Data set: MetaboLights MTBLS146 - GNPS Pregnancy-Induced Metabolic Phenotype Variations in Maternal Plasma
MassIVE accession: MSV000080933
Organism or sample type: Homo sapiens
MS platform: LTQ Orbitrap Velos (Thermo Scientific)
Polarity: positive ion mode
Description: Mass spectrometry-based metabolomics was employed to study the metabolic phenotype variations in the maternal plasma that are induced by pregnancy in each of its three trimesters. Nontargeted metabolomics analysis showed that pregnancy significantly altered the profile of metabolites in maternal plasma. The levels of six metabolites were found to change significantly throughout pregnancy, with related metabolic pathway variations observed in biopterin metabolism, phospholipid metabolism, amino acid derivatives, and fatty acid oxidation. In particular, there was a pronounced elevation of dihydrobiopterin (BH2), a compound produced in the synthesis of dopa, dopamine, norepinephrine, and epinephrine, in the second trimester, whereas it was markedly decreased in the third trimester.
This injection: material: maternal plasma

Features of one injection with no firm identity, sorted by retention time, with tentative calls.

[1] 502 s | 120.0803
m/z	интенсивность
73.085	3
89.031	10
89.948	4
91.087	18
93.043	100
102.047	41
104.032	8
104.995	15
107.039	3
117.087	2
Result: Tentative composition C8H10N+. A better scan would help confirm this. Some main peaks are unassigned, so the spectrum may be mixed.

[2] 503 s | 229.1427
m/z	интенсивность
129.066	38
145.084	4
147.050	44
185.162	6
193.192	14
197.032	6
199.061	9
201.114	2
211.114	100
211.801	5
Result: Tentative composition C12H21O4+. A better scan would help confirm this. Some main peaks are unassigned, so the spectrum may be mixed.

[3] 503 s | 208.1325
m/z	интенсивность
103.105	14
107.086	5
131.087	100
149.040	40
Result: Tentative composition C12H18NO2+. A better scan would help confirm this. (p = 0.75).
Assigned peaks: 131.087 C10H11+ | 107.086 C8H11+

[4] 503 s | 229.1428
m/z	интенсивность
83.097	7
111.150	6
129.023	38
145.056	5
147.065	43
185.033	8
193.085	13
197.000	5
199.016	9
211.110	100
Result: Tentative composition C12H21O4+. A better scan would help confirm this. Some main peaks are unassigned, so the spectrum may be mixed.

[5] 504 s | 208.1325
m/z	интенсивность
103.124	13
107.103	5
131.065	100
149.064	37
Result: Tentative composition C12H18NO2+. A better scan would help confirm this. Some main peaks are unassigned, so the spectrum may be mixed.

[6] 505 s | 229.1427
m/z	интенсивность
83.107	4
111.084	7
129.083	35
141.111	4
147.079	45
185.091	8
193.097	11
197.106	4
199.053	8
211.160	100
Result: Tentative composition C12H21O4+. A better scan would help confirm this. Some main peaks are unassigned, so the spectrum may be mixed.

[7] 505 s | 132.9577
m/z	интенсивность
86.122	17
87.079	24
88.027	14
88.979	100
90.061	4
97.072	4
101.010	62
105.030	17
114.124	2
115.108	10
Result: Likely inorganic or metal-containing ion. A better scan would help confirm this. (p = 0.76)

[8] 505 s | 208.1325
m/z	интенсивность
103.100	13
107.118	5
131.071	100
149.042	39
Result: Tentative composition C12H18NO2+. A better scan would help confirm this. Some main peaks are unassigned, so the spectrum may be mixed.

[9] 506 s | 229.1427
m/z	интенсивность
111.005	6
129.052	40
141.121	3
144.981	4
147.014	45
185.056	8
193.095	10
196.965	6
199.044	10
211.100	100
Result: Tentative composition C12H21O4+. A better scan would help confirm this. Some main peaks are unassigned, so the spectrum may be mixed.

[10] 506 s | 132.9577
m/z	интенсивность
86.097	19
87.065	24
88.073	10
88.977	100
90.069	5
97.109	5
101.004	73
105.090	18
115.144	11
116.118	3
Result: Likely inorganic or metal-containing ion. A better scan would help confirm this. (p = 0.70)

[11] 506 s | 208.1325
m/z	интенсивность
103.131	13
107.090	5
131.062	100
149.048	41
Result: Tentative composition C12H18NO2+. Some main peaks are unassigned, so the spectrum may be mixed.

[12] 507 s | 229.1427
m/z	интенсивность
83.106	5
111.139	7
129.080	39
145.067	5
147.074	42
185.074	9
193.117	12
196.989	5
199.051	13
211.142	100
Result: Tentative composition C12H21O4+. A better scan would help confirm this. Some main peaks are unassigned, so the spectrum may be mixed.

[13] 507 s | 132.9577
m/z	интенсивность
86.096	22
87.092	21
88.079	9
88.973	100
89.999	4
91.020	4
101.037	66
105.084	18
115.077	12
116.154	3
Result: Likely inorganic or metal-containing ion. A better scan would help confirm this. (p = 0.76)

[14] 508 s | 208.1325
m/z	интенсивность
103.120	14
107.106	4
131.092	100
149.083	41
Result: Tentative composition C12H18NO2+. A better scan would help confirm this. Some main peaks are unassigned, so the spectrum may be mixed.

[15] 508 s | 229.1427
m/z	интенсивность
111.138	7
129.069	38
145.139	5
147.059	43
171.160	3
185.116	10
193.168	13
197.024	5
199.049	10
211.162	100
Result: The ion is C12H21O4+. A better scan would help confirm this. Some main peaks are unassigned, so the spectrum may be mixed.

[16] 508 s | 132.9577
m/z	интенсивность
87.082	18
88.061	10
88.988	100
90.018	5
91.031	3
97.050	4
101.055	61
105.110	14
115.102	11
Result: Likely inorganic or metal-containing ion. A better scan would help confirm this. (p = 0.76)

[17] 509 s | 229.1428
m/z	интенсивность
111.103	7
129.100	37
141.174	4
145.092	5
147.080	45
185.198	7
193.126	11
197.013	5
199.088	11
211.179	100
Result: Tentative composition C12H21O4+. A better scan would help confirm this. Some main peaks are unassigned, so the spectrum may be mixed.

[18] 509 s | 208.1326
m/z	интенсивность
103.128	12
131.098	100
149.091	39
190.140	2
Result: Tentative composition C12H18NO2+. A better scan would help confirm this. Some main peaks are unassigned, so the spectrum may be mixed.

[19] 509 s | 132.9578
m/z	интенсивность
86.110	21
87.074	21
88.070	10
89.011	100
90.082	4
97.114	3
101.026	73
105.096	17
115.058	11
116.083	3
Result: Likely inorganic or metal-containing ion. A better scan would help confirm this. (p = 0.70)

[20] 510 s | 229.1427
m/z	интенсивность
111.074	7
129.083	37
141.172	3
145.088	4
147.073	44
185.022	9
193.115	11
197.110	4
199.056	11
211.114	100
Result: Tentative composition C12H21O4+. A better scan would help confirm this. Some main peaks are unassigned, so the spectrum may be mixed.

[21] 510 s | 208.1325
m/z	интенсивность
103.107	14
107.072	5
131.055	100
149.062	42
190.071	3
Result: Tentative composition C12H18NO2+. A better scan would help confirm this. Some main peaks are unassigned, so the spectrum may be mixed.

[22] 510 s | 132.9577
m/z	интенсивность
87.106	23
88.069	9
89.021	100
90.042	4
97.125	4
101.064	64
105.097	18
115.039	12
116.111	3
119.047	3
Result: Likely inorganic or metal-containing ion. A better scan would help confirm this. (p = 0.78)

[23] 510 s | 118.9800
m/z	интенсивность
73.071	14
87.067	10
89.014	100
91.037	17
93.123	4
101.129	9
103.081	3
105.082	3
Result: Likely inorganic or metal-containing ion. A better scan would help confirm this. (p = 0.78)

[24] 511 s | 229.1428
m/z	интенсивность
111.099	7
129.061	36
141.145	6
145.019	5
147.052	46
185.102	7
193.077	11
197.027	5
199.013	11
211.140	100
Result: Tentative composition C12H21O4+. A better scan would help confirm this. Some main peaks are unassigned, so the spectrum may be mixed.

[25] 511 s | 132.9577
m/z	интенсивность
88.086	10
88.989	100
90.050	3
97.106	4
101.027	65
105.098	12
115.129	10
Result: Likely inorganic or metal-containing ion. A better scan would help confirm this. (p = 0.74)

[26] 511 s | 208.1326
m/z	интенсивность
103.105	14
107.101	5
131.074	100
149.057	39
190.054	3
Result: Tentative composition C12H18NO2+. (p = 0.67)

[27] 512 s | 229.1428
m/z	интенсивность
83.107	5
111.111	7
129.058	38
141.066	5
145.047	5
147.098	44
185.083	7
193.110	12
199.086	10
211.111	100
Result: Tentative composition C12H21O4+. A better scan would help confirm this. Some main peaks are unassigned, so the spectrum may be mixed.

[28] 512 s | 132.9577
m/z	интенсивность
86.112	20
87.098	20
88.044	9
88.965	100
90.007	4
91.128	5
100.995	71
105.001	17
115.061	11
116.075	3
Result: Likely inorganic or metal-containing ion. A better scan would help confirm this. (p = 0.74)

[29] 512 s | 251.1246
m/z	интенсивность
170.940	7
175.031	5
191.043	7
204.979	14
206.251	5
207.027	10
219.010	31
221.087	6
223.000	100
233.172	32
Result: Tentative composition C12H20NaO4+. Another ion of the same compound would help confirm this. Some main peaks are unassigned, so the spectrum may be mixed.

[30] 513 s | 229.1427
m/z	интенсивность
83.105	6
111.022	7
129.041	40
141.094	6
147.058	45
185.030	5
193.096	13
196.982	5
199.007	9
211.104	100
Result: The ion is C12H21O4+. A better scan would help confirm this. Some main peaks are unassigned, so the spectrum may be mixed.
